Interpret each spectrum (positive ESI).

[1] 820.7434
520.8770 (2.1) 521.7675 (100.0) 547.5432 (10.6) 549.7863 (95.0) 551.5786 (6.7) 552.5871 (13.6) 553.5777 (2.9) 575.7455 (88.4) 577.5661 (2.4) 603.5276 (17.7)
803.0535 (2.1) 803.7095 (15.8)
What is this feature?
Tentative composition C51H98NO6+. A better scan would help confirm this. Some main peaks are unassigned, so the spectrum may be mixed. Retention 1636 s.

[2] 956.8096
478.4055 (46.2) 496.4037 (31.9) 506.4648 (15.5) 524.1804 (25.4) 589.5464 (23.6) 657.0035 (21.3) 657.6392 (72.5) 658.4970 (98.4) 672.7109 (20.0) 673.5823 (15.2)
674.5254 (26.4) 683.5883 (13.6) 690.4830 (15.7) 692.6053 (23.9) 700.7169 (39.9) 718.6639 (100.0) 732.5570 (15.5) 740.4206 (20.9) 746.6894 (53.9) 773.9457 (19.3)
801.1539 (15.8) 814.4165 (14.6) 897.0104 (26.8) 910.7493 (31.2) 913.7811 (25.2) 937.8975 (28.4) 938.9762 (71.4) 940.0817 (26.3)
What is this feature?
Tentative composition C63H106NO5+. This ion alone may not settle the call. Retention 1635 s.

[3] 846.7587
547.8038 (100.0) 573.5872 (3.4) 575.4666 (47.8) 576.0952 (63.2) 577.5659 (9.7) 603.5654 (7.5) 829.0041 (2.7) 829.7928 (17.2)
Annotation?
Composition C53H100NO6+; not identified further. A better scan would help confirm this. Some main peaks are unassigned, so the spectrum may be mixed. Retention 1638 s.

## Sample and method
Organism: Homo sapiens
Mass spectrometer: LTQ Orbitrap Velos
Sample metadata: strain: HEK293T; material: cells; time: 48 h
Data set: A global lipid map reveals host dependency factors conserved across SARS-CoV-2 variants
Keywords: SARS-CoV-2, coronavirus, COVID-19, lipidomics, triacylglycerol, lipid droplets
